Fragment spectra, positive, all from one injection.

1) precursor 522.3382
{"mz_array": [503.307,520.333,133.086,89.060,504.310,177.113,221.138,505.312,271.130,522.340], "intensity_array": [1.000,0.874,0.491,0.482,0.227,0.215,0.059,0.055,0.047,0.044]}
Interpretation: Fragments with one fitting formula: 89.060 C4H9O2+. Eluted at 2.7 min.

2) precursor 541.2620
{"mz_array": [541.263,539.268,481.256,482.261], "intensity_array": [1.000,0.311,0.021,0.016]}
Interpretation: Tentative composition C22H46KO12+. Another ion of the same compound would help confirm this. Eluted at 2.7 min.

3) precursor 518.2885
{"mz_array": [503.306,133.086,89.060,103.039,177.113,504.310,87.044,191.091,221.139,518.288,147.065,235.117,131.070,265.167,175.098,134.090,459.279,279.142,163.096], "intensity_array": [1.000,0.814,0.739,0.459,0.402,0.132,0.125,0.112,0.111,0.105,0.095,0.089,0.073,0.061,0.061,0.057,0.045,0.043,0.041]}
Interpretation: Fragments with one fitting formula: 147.065 C6H11O4+, 131.070 C6H11O3+, 103.039 C4H7O3+, 89.060 C4H9O2+, 87.044 C4H7O2+. Eluted at 2.8 min.

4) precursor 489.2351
{"mz_array": [489.236,255.103,297.111,471.224,409.176,195.087,177.053,247.073,256.104,354.169,223.072,113.069,298.122,366.182,205.105,112.087,89.060,445.245,237.093,487.215,394.161,99.046,203.065,133.084,383.209,331.135,410.171,454.217], "intensity_array": [1.000,0.171,0.151,0.059,0.052,0.042,0.040,0.040,0.037,0.037,0.036,0.036,0.035,0.033,0.033,0.031,0.030,0.029,0.028,0.027,0.025,0.025,0.023,0.022,0.022,0.021,0.021,0.019], "assignment": ["C24H33N4O7+ precursor","C16H15O3+","","C24H31N4O6+","C23H25N2O5+","","C8H7N3O2+•","C15H9N3O+•","","","C10H11N2O4+","","C21H16NO+","C21H24N3O3+","","C5H10N3+","","C23H33N4O5+","","","C18H24N3O7+","","","","C21H27N4O3+","","C22H24N3O5+",""]}
Interpretation: Tentative composition C24H33N4O7+. Estimated probability 0.60. Eluted at 2.8 min.
Ranked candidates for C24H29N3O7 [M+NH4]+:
  Cc1oc2c(C)c3oc(=O)c(CCC(=O)NC(CCCNC(N)=O)C(=O)O)c(C)c3cc2c1C (0.10)
  other (0.90)

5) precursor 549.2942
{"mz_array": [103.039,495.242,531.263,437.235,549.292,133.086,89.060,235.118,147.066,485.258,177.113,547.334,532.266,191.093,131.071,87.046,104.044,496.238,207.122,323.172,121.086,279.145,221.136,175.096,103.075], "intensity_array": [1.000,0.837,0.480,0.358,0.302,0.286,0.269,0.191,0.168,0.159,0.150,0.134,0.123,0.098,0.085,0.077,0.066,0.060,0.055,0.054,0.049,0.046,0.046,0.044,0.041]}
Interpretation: Fragments with one fitting formula: 147.066 C7H7N4+, 131.071 C6H11O3+, 103.039 C4H7O3+, 89.060 C4H9O2+. Ranked ion formulas (unconfirmed): C22H39F2N8O6+ (81% of fragment height). Eluted at 2.8 min.

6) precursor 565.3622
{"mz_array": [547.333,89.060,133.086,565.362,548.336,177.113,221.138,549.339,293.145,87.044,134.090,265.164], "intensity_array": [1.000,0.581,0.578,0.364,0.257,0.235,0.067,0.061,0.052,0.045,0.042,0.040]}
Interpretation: Fragments with one fitting formula: 89.060 C4H9O2+. Eluted at 2.8 min.

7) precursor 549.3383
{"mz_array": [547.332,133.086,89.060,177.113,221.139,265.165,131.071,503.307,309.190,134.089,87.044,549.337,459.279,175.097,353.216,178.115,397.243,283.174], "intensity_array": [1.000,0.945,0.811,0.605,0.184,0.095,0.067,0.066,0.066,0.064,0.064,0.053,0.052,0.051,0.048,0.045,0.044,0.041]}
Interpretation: Fragments with one fitting formula: 89.060 C4H9O2+, 87.044 C4H7O2+. Eluted at 2.8 min.

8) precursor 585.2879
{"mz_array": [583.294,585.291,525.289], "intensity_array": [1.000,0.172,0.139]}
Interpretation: Tentative composition C24H50KO13+. This scan alone may not settle the call. Much of the strong signal is not assigned to this ion. Eluted at 2.8 min.

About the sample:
Source: Homo sapiens
MS platform: maXis impact HD
Method: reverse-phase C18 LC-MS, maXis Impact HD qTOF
Material: stool (fecal swab)
Extract: 90% ethanol-water
Study: American Gut Phase 1 - Metabolomics
